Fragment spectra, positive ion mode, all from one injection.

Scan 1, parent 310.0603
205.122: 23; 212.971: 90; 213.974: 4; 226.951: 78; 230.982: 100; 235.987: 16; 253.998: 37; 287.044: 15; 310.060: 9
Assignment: Likely inorganic or metal-containing ion. RT 5.2 min.

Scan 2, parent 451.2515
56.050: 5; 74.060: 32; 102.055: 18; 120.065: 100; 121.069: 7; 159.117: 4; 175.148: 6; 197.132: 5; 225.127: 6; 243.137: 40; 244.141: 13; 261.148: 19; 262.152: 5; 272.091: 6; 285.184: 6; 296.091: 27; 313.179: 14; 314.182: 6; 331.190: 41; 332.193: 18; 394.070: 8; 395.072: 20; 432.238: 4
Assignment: Tentative composition C24H36NO7+. The selected precursor is its M+1 isotope peak. RT 5.1 min.

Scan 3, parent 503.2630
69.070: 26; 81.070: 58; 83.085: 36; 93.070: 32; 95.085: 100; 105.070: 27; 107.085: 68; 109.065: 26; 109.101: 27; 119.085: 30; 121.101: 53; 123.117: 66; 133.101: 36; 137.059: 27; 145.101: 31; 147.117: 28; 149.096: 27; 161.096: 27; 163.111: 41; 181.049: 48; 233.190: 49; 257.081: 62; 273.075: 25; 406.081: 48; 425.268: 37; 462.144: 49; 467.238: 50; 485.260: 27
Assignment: Tentative composition C28H39O8+. RT 5.1 min.
Assigned peaks: 69.070 C5H9+; 81.070 C6H9+; 83.085 C6H11+; 93.070 C7H9+; 95.085 C7H11+; 105.070 C8H9+; 107.085 C8H11+; 109.065 C7H9O+; 109.101 C8H13+; 119.085 C9H11+; 123.117 C9H15+; 133.101 C10H13+; 137.059 C8H9O2+; 145.101 C11H13+; 147.117 C11H15+; 149.096 C10H13O+; 161.096 C11H13O+; 163.111 C11H15O+; 181.049 C9H9O4+; 233.190 C16H25O+; 257.081 C15H13O4+; 273.075 C15H13O5+; 425.268 C27H37O4+

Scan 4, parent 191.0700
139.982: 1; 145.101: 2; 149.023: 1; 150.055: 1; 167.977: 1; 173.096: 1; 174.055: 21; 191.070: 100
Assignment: Tentative composition C11H11O3+. This scan alone may not settle the call. RT 5.1 min.

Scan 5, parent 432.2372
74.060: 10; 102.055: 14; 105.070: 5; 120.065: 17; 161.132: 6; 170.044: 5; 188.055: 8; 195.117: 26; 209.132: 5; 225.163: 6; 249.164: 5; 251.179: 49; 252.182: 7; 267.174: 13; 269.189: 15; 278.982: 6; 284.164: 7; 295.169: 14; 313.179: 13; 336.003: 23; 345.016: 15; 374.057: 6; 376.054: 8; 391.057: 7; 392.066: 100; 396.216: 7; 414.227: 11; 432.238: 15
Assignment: Ion formula C24H34NO6+; adduct and structure open. RT 5.2 min.
Assigned peaks: 74.060 C3H8NO+; 102.055 C4H8NO2+; 105.070 C8H9+; 120.065 C4H10NO3+; 161.132 C12H17+; 170.044 C7H8NO4+; 188.055 C7H10NO5+; 195.117 C15H15+; 209.132 C16H17+; 225.163 C17H21+; 249.164 C19H21+; 251.179 C19H23+; 267.174 C19H23O+; 269.189 C19H25O+; 284.164 C18H22NO2+; 295.169 C20H23O2+; 313.179 C20H25O3+; 396.216 C24H30NO4+; 414.227 C24H32NO5+; 432.238 C24H34NO6+ precursor

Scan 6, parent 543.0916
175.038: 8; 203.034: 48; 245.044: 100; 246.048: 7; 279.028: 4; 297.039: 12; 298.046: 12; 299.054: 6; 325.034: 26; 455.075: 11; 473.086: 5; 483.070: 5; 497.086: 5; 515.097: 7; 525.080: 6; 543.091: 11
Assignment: Ion C29H19O11+, likely [M+H]+ of C29H18O11; structure open. RT 5.1 min.
Assigned peaks: 175.038 C10H7O3+; 203.034 C11H7O4+; 245.044 C13H9O5+; 297.039 C16H9O6+; 298.046 C16H10O6+•; 299.054 C16H11O6+; 325.034 C17H9O7+; 455.075 C26H15O8+; 473.086 C26H17O9+; 483.070 C27H15O9+; 497.086 C28H17O9+; 515.097 C28H19O10+; 525.080 C29H17O10+; 543.091 C29H19O11+ precursor

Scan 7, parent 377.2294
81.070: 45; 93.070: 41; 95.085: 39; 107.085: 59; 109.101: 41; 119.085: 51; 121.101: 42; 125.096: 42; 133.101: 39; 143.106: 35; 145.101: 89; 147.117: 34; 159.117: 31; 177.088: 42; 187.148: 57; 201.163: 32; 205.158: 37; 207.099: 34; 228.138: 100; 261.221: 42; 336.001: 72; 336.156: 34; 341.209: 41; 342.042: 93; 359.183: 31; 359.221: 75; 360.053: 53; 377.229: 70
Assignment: Tentative composition C20H34NaO5+. This spectrum alone may not be enough to confirm it. RT 5.0 min.
Assigned peaks: 81.070 C6H9+; 93.070 C7H9+; 95.085 C7H11+; 107.085 C8H11+; 109.101 C8H13+; 119.085 C9H11+; 125.096 C8H13O+; 133.101 C10H13+; 143.106 C8H15O2+; 145.101 C11H13+; 147.117 C11H15+; 159.117 C12H15+; 177.088 C9H14NaO2+; 187.148 C14H19+; 201.163 C15H21+; 205.158 C14H21O+; 207.099 C10H16NaO3+; 261.221 C18H29O+; 377.229 C20H34NaO5+ precursor

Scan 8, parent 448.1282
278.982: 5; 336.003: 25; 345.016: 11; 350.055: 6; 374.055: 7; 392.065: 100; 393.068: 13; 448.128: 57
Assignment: Likely metal adduct ion. RT 5.2 min.

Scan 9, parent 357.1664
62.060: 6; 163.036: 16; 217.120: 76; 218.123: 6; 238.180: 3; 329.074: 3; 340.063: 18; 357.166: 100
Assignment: Ion C19H26NaO5+, likely [M+Na]+ of C19H26O5; structure open. RT 5.2 min.
Assigned peaks: 163.036 C7H8NaO3+; 217.120 C12H18NaO2+; 357.166 C19H26NaO5+ precursor

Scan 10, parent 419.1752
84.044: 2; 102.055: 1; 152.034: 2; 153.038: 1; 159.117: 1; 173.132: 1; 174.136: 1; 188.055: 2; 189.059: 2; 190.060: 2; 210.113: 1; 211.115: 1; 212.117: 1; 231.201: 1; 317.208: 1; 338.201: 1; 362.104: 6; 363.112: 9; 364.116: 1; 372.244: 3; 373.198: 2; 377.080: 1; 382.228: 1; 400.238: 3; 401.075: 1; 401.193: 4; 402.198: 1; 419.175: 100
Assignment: Mass differences fit C4H8 to 363.112. Small ions: 173.132 C13H17+, 159.117 C12H15+, 102.055 C4H8NO2+, 84.044 C4H6NO+. Formula: undetermined. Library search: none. RT 5.0 min.

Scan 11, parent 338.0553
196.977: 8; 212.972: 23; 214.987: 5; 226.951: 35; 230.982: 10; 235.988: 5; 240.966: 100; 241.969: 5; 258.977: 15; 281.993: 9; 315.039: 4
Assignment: Likely inorganic or metal-containing ion. RT 5.2 min.

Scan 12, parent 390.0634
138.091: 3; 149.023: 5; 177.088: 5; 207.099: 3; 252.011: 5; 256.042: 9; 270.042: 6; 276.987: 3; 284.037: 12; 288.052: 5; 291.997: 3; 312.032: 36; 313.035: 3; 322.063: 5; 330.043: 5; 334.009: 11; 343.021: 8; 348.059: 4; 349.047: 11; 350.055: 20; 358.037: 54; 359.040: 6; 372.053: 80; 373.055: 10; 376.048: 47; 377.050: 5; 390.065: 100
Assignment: Ion C18H16NO7S+, likely [M+H]+ of C18H15NO7S; structure open. RT 5.1 min.
Assigned peaks: 149.023 C8H5O3+; 256.042 C14H10NO2S+; 270.042 C11H12NO5S+; 284.037 C15H10NO3S+; 312.032 C16H10NO4S+; 330.043 C16H12NO5S+; 358.037 C17H12NO6S+; 372.053 C18H14NO6S+; 376.048 C17H14NO7S+; 390.065 C18H16NO7S+ precursor

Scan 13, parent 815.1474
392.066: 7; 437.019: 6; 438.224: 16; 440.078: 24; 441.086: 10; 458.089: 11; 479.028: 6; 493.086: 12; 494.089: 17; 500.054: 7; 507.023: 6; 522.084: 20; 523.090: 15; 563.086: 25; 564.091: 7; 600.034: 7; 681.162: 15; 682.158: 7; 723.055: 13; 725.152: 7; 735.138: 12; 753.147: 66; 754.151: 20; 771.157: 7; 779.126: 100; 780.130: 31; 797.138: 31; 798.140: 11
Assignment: Mass differences fit H2O to 797.138, 2 H2O to 779.126. Formula: undetermined. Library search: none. RT 5.1 min.

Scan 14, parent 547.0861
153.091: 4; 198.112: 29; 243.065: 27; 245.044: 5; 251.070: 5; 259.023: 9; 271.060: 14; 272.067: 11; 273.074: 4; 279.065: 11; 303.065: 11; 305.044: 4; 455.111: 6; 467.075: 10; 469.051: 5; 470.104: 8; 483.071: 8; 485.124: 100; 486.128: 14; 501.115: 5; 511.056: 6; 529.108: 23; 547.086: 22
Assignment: Ion C28H19O12+, likely [M+H]+ of C28H18O12; structure open. Much of the strong signal is not assigned to this ion. RT 5.1 min.

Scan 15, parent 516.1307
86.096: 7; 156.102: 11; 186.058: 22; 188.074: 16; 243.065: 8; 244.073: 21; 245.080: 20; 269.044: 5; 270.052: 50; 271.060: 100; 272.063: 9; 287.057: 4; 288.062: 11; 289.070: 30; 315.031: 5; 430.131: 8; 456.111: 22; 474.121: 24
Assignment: Mass differences fit C2H2O to 474.121, C2H4O2 to 456.111. Small ions: 156.102 C8H14NO2+, 86.096 C5H12N+. Candidate ion formulas, none certain: C25H26NO9S+ 0.45. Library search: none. RT 5.0 min.

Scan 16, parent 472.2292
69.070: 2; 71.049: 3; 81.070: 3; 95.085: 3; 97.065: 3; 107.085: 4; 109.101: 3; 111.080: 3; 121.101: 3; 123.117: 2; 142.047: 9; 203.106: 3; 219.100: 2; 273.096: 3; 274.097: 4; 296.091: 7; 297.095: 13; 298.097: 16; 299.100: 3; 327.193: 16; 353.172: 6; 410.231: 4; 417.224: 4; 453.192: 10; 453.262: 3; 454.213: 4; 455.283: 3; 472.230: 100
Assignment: Tentative composition C24H35NNaO7+. RT 5.1 min.
Assigned peaks: 69.070 C5H9+; 71.049 C4H7O+; 81.070 C6H9+; 95.085 C7H11+; 97.065 C6H9O+; 107.085 C8H11+; 109.101 C8H13+; 111.080 C7H11O+; 123.117 C9H15+; 142.047 C4H9NNaO3+; 203.106 C13H15O2+; 219.100 C13H15O3+; 273.096 C12H17O7+; 297.095 C12H18NaO7+; 327.193 C19H28NaO3+; 353.172 C20H26NaO4+; 417.224 C22H34NaO6+; 472.230 C24H35NNaO7+ precursor

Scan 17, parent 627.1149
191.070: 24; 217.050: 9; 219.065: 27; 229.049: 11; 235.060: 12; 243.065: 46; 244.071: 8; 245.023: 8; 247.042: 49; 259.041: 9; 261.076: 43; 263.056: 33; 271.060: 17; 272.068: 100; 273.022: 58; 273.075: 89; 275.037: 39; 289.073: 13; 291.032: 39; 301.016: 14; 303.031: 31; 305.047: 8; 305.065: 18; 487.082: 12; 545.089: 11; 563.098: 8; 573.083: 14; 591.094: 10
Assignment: Tentative composition C30H27O13S+. Another ion of the same compound would help confirm this. RT 5.1 min.
Assigned peaks: 191.070 C11H11O3+; 217.050 C12H9O4+; 219.065 C12H11O4+; 229.049 C13H9O4+; 235.060 C12H11O5+; 243.065 C14H11O4+; 247.042 C13H11O3S+; 259.041 C14H11O3S+; 261.076 C14H13O5+; 271.060 C15H11O5+; 272.068 C15H12O5+•; 273.022 C14H9O4S+; 273.075 C15H13O5+; 275.037 C14H11O4S+; 289.073 C12H17O6S+; 291.032 C14H11O5S+; 301.016 C15H9O5S+; 303.031 C15H11O5S+; 305.047 C15H13O5S+; 305.065 C15H13O7+; 545.089 C29H21O9S+; 563.098 C29H23O10S+; 573.083 C30H21O10S+; 591.094 C30H23O11S+

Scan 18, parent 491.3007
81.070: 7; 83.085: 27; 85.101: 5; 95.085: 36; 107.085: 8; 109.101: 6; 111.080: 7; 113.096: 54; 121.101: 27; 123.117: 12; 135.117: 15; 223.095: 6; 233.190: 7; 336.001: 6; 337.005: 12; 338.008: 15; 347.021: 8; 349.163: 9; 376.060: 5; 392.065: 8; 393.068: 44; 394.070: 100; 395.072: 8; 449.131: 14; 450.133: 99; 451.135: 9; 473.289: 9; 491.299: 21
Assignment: Tentative composition C28H43O7+. This scan alone may not settle the call. Much of the strong signal is not assigned to this ion. RT 5.2 min.

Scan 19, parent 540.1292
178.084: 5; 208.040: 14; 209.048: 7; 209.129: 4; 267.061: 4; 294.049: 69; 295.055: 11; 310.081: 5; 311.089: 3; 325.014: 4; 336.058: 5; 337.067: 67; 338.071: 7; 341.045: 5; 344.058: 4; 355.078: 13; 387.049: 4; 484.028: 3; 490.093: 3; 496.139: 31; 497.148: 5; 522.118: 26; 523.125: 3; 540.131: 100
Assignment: Mass differences fit H2O to 522.118, CO2 to 496.139. Formula: undetermined. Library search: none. RT 5.2 min.

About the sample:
Source: Alternaria
Acquired on: Q Exactive
Preparation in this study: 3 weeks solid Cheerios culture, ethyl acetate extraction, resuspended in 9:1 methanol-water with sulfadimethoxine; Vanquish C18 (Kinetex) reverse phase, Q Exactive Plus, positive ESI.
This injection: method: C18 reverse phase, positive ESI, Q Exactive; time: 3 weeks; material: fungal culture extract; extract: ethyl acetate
Data set: Chemical and Genetic Fungal Diversity
MassIVE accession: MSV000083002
